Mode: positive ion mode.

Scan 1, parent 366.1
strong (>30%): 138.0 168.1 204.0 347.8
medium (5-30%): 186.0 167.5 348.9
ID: Ion formula probably C14H24NO10+. The call may need more than this one scan. tR 18.2 min. Collision energy 35.

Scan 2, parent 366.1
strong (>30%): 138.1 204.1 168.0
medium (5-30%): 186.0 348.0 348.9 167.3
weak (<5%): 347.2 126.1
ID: Ion formula probably C14H24NO10+. The call may need more than this one scan. tR 19.2 min. Collision energy 35.

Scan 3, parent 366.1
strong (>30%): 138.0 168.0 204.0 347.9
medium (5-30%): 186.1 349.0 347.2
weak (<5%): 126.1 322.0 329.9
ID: Ion formula probably C14H24NO10+. The call may need more than this one scan. tR 20.5 min. Collision energy 35.

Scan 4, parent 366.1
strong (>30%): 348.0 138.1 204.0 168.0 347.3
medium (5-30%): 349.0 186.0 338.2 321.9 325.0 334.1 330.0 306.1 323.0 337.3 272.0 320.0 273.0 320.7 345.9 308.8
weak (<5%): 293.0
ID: Ion formula probably C14H24NO10+. The call may need more than this one scan. tR 22.9 min. Collision energy 35.

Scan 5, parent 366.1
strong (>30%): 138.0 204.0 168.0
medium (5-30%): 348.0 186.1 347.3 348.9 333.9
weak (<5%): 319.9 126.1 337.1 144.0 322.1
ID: Ion formula probably C14H24NO10+. The call may need more than this one scan. tR 23.5 min. Collision energy 35.

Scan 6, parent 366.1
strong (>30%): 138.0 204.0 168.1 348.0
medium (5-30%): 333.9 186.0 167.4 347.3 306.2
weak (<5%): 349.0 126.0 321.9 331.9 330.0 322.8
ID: Ion formula probably C14H24NO10+. The call may need more than this one scan. tR 25.4 min. Collision energy 35.

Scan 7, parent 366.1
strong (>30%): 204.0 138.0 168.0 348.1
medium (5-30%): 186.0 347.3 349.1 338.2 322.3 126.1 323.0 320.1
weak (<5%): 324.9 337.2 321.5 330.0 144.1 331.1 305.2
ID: Ion formula probably C14H24NO10+. The call may need more than this one scan. tR 34.5 min. Collision energy 35.

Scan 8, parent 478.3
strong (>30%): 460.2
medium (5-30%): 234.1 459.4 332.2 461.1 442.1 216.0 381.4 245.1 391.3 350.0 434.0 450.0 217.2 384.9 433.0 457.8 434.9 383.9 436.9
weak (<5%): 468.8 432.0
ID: Ion formula probably C26H40NO5S+. The call may need more than this one scan. tR 34.7 min. Collision energy 35.

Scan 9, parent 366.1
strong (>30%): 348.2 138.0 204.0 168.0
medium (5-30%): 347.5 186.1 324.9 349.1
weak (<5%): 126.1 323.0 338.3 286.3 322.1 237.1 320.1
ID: Ion formula probably C14H24NO10+. The call may need more than this one scan. tR 47.7 min. Collision energy 35.

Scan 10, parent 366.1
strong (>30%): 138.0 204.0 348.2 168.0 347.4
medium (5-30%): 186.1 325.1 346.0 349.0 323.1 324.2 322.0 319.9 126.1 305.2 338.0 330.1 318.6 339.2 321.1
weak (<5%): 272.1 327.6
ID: Ion formula probably C14H24NO10+. The call may need more than this one scan. tR 57.2 min. Collision energy 35.

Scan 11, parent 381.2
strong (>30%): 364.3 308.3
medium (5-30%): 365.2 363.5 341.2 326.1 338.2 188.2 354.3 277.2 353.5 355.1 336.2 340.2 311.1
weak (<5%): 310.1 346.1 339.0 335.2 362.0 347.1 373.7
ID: Ion formula probably C21H33O6+. The call may need more than this one scan. The spectrum may be mixed. tR 58.3 min. Collision energy 35.

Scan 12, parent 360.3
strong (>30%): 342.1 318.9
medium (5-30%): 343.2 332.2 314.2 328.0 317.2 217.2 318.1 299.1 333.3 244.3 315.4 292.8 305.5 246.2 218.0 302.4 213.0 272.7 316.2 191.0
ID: Ion formula probably C24H42NO+. The call may need more than this one scan. tR 61.1 min. Collision energy 35.

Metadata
Species: Homo sapiens
Mass spectrometer: Thermo LTQ XL
Sample metadata: method: gel loaded with 175ug_Peptide; treatment: exercise on treadmill; fraction: gel slice 4; material: sweat; chromatography: Reversed phase; Easy-Spray PepMap 50µm x 150µm, 100Å, 2µm
Project: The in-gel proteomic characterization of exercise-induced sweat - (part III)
